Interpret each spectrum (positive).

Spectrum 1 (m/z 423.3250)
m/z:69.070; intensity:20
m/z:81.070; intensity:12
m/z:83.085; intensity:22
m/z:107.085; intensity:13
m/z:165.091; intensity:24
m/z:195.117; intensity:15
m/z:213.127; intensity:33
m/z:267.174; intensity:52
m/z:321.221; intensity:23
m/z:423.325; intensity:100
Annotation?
Tentative composition C29H43O2+. Elutes at 540 s.
Fragment ions: 69.070 C5H9+ | 81.070 C6H9+ | 83.085 C6H11+ | 107.085 C8H11+ | 165.091 C10H13O2+ | 195.117 C15H15+ | 213.127 C15H17O+ | 267.174 C19H23O+ | 321.221 C23H29O+ | 423.325 C29H43O2+ (precursor)

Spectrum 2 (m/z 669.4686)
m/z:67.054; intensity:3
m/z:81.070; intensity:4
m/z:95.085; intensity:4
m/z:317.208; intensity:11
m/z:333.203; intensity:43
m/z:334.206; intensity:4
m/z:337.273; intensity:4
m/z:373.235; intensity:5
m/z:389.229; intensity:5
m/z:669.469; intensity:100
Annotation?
Tentative composition C39H66NaO7+. Elutes at 541 s.
Fragment ions: 67.054 C5H7+ | 81.070 C6H9+ | 95.085 C7H11+ | 317.208 C18H30NaO3+ | 333.203 C18H30NaO4+ | 337.273 C21H37O3+ | 373.235 C21H34NaO4+ | 389.229 C21H34NaO5+ | 669.469 C39H66NaO7+ (precursor)

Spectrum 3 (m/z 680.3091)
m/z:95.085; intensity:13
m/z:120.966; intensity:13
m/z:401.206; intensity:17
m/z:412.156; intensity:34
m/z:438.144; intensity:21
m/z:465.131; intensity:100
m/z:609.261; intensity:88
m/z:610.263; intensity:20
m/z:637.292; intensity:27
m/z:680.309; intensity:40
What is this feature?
Fragments with one fitting formula: 95.085 C7H11+. Elutes at 541 s.

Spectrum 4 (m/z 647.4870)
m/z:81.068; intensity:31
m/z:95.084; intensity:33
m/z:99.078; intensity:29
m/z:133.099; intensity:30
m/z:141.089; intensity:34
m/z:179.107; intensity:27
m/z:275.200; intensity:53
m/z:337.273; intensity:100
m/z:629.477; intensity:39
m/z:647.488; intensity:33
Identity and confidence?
Tentative composition C39H67O7+. This ion alone may not settle the call. Elutes at 541 s.

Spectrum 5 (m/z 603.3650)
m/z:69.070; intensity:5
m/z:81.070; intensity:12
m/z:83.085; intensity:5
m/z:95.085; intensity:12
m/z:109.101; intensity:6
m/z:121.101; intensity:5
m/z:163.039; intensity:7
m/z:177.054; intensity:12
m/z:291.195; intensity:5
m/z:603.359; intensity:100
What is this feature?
Fragments with one fitting formula: 109.101 C8H13+, 95.085 C7H11+, 83.085 C6H11+, 81.070 C6H9+, 69.070 C5H9+. Elutes at 542 s.

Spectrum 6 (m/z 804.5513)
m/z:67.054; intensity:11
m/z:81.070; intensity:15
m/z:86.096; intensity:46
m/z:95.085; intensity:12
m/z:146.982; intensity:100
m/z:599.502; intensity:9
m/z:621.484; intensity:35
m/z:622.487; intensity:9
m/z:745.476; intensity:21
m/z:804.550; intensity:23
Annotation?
A weak lead: PC 36:4, C44H80NO8P, [M+Na]+. Elutes at 542 s.
Fragment ions: 67.054 C5H7+ | 81.070 C6H9+ | 86.096 C5H12N+ | 95.085 C7H11+ | 146.982 C2H5NaO4P+ | 745.476 C41H71NaO8P+ (loss of C3H9N) | 804.550 C44H80NNaO8P+ (precursor)

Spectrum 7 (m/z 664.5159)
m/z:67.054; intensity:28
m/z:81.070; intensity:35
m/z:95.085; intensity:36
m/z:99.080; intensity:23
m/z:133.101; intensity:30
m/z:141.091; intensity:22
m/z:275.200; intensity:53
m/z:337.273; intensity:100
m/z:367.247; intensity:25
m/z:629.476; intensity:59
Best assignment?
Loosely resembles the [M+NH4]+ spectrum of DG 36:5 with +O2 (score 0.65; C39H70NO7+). Candidate ion formulas, none certain: C39H70NO7+ (88% of fragment height). Fragments with one fitting formula: 141.091 C8H13O2+, 133.101 C10H13+, 99.080 C6H11O+, 95.085 C7H11+, 81.070 C6H9+, 67.054 C5H7+. Elutes at 542 s.

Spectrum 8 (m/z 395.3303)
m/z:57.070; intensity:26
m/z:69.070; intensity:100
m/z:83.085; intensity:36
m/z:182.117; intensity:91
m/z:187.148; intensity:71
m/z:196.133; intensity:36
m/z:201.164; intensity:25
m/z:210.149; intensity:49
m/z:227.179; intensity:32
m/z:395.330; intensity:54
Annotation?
Ion formula C28H43O+; adduct and structure open. Likely class: Steroids and steroid derivatives. This scan alone may not settle the call. Elutes at 543 s.
Fragment ions: 57.070 C4H9+ | 69.070 C5H9+ | 83.085 C6H11+ | 187.148 C14H19+ | 201.164 C15H21+ | 227.179 C17H23+ | 395.330 C28H43O+ (precursor)

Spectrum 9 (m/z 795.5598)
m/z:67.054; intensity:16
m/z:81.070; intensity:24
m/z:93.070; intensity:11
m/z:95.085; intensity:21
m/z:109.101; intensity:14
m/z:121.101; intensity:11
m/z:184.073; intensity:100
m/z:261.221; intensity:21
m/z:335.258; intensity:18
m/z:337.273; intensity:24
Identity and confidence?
Tentative composition C42H81N2NaO8P+. This ion alone may not settle the call. Elutes at 544 s.
Fragment ions: 67.054 C5H7+ | 81.070 C6H9+ | 93.070 C7H9+ | 95.085 C7H11+ | 109.101 C8H13+ | 261.221 C18H29O+

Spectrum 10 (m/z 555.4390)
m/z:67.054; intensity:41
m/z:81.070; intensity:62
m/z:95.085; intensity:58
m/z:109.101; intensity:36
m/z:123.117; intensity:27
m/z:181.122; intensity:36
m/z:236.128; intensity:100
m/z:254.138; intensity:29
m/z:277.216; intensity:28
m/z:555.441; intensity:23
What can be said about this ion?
Fragments with one fitting formula: 123.117 C9H15+, 109.101 C8H13+, 95.085 C7H11+, 81.070 C6H9+, 67.054 C5H7+. Elutes at 545 s.

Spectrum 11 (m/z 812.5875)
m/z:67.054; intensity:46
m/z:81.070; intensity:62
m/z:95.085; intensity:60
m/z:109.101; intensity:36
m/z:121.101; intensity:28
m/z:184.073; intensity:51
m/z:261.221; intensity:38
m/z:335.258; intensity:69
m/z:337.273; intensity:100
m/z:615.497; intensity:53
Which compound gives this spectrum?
Fragments with one fitting formula: 109.101 C8H13+, 95.085 C7H11+, 81.070 C6H9+, 67.054 C5H7+. Elutes at 545 s.

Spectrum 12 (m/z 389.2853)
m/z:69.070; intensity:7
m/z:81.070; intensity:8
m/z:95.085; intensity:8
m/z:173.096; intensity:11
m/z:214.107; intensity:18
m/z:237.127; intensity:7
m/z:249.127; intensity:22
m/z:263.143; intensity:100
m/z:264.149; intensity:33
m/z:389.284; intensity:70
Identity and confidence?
Fragments with one fitting formula: 95.085 C7H11+, 81.070 C6H9+, 69.070 C5H9+. Elutes at 545 s.

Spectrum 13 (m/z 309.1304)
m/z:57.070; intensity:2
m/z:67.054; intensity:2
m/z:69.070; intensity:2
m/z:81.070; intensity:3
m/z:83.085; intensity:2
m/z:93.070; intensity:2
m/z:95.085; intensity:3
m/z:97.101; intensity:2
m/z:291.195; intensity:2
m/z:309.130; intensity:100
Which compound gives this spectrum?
Ion C14H22NaO6+, likely [M+Na]+ of C14H22O6; structure open. Elutes at 546 s.
Fragment ions: 57.070 C4H9+ | 67.054 C5H7+ | 69.070 C5H9+ | 81.070 C6H9+ | 83.085 C6H11+ | 93.070 C7H9+ | 95.085 C7H11+ | 97.101 C7H13+ | 309.130 C14H22NaO6+ (precursor)

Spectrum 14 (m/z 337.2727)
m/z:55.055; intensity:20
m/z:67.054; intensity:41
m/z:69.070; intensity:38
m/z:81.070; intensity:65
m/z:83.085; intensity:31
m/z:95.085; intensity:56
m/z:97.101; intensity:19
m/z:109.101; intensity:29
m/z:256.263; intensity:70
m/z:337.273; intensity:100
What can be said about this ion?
Ion formula C21H37O3+; adduct and structure open. Elutes at 546 s.
Fragment ions: 55.055 C4H7+ | 67.054 C5H7+ | 69.070 C5H9+ | 81.070 C6H9+ | 83.085 C6H11+ | 95.085 C7H11+ | 97.101 C7H13+ | 109.101 C8H13+ | 337.273 C21H37O3+ (precursor)

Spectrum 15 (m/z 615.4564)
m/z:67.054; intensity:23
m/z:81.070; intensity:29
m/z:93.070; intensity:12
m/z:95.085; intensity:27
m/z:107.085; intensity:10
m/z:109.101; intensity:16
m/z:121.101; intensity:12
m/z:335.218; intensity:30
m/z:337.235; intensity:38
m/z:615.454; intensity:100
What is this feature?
Fragments with one fitting formula: 109.101 C8H13+, 107.085 C8H11+, 95.085 C7H11+, 93.070 C7H9+, 81.070 C6H9+, 67.054 C5H7+. Elutes at 547 s.

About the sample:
Sample origin: Alternaria
Acquired on: Q Exactive
Extract: ethyl acetate
Method: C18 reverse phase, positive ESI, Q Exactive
Material: fungal culture extract
Time: 3 weeks
Study: Chemical and Genetic Fungal Diversity
